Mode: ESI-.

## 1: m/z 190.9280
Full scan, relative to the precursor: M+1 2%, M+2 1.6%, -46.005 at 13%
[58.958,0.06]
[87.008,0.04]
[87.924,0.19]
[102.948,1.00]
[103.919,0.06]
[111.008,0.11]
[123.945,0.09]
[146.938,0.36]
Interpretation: Reads as inorganic or metal-containing ion. Eluted at 25 s. Collision energy 57.

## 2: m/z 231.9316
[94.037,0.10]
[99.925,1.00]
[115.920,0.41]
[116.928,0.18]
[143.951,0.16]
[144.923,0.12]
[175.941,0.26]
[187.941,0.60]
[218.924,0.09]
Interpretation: Reads as inorganic or metal-containing ion. Eluted at 29 s. Collision energy 57.

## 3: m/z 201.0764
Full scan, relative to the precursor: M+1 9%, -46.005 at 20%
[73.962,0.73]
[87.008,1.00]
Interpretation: Ion formula probably C9H13O5-. This scan alone may not settle the call. Eluted at 35 s. Collision energy 57.

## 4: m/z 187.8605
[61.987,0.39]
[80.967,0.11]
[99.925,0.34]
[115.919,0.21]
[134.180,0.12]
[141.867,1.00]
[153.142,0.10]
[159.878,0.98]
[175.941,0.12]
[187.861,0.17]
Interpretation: Reads as inorganic or metal-containing ion. Eluted at 34 s. Collision energy 57.

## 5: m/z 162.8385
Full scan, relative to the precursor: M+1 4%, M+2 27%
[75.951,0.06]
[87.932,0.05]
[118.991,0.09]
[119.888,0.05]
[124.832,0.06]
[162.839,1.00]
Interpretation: Reads as inorganic or metal-containing ion. Eluted at 38 s. Collision energy 57.

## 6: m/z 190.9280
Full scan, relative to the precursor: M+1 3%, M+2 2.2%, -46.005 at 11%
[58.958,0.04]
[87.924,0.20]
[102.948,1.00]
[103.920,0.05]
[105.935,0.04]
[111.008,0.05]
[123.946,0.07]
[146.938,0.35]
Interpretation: Reads as inorganic or metal-containing ion. Eluted at 29 s. Collision energy 57.

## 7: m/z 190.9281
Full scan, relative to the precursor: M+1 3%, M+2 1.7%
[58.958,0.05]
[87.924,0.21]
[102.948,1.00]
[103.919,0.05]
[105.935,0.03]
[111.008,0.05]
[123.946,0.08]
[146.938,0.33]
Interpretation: Reads as inorganic or metal-containing ion. Eluted at 38 s. Collision energy 57.

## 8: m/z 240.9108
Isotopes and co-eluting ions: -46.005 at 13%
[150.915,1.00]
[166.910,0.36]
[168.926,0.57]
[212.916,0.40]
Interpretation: Reads as inorganic or metal-containing ion. Eluted at 35 s. Collision energy 57.

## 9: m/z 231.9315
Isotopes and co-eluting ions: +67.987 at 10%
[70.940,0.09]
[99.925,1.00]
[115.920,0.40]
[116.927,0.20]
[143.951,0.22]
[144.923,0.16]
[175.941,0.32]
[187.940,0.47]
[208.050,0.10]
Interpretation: Reads as inorganic or metal-containing ion. Eluted at 34 s. Collision energy 57.

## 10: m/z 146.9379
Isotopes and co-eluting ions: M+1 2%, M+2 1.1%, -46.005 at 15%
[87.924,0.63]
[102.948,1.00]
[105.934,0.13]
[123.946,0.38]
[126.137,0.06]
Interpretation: Reads as iron adduct ion (FeC2H3O4-). Eluted at 34 s. Collision energy 57.

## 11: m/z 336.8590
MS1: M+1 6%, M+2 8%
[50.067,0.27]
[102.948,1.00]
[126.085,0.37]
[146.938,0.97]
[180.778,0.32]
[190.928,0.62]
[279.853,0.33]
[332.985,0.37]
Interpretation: Reads as inorganic or metal-containing ion. Eluted at 39 s. Collision energy 57.

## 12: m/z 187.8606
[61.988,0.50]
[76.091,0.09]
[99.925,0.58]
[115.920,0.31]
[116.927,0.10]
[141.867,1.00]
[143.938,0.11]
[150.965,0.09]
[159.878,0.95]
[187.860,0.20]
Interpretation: Reads as inorganic or metal-containing ion. Eluted at 27 s. Collision energy 57.

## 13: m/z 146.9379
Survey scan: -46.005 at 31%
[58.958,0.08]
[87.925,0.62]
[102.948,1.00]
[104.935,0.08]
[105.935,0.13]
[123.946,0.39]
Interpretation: Reads as inorganic or metal-containing ion. Eluted at 25 s. Collision energy 57.

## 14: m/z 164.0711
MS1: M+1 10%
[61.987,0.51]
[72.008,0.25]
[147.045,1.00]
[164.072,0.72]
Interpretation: Ion formula probably C9H10NO2-. This scan alone may not settle the call. Eluted at 27 s. Collision energy 57.
Peak formulas, by exact mass: 164.072 C9H10NO2- precursor; 147.045 C9H7O2-

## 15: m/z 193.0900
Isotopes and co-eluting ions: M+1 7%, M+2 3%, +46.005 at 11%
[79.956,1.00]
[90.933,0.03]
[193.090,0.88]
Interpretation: The ion is C8H17O3S-. This scan alone may not settle the call. Eluted at 27 s. Collision energy 57.

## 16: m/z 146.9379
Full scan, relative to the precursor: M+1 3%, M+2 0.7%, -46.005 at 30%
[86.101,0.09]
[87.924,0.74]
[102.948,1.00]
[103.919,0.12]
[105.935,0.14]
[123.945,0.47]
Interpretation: Reads as inorganic or metal-containing ion. Eluted at 30 s. Collision energy 57.

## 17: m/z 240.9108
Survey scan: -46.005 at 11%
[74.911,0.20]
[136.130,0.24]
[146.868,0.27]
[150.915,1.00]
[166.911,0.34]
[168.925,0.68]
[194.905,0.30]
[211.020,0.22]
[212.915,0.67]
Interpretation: Reads as inorganic or metal-containing ion. Eluted at 39 s. Collision energy 57.

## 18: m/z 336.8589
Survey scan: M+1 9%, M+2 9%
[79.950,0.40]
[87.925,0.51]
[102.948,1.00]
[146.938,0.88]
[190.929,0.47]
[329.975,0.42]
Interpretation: Reads as inorganic or metal-containing ion. Eluted at 34 s. Collision energy 57.

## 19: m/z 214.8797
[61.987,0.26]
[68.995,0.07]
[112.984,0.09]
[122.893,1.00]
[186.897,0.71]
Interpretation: Reads as inorganic or metal-containing ion. Eluted at 38 s. Collision energy 57.

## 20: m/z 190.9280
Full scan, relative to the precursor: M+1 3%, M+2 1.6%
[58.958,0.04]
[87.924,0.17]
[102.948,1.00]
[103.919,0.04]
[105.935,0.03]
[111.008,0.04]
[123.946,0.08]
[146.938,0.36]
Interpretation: Reads as inorganic or metal-containing ion. Eluted at 34 s. Collision energy 57.

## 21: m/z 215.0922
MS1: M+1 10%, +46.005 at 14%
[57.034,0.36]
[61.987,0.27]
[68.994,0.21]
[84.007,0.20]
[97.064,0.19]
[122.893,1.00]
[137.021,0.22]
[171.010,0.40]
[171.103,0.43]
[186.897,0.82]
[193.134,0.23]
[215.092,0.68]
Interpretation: The ion is C10H15O5-. This scan alone may not settle the call. Much of the strong signal is not assigned to this ion. Eluted at 35 s. Collision energy 57.

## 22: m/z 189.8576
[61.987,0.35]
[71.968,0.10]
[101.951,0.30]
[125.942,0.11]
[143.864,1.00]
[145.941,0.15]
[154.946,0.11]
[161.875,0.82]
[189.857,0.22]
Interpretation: Reads as inorganic or metal-containing ion. Eluted at 36 s. Collision energy 57.

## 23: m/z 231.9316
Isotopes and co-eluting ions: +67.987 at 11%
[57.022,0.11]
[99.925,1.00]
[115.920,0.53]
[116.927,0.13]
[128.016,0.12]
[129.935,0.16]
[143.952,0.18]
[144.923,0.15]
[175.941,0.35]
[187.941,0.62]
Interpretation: Reads as inorganic or metal-containing ion. Eluted at 38 s. Collision energy 57.

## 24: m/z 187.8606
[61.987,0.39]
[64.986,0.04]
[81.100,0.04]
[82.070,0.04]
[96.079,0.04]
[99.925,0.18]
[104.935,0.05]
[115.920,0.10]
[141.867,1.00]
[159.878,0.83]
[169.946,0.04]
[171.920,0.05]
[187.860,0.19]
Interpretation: Reads as inorganic or metal-containing ion. Eluted at 38 s. Collision energy 57.

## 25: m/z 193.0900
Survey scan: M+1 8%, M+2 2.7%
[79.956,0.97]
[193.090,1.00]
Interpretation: The ion is C8H17O3S-. This scan alone may not settle the call. Eluted at 36 s. Collision energy 57.

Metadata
Mass spectrometer: Thermo Q Exactive HF hybrid Orbitrap
Sample metadata: run type: blank
Title: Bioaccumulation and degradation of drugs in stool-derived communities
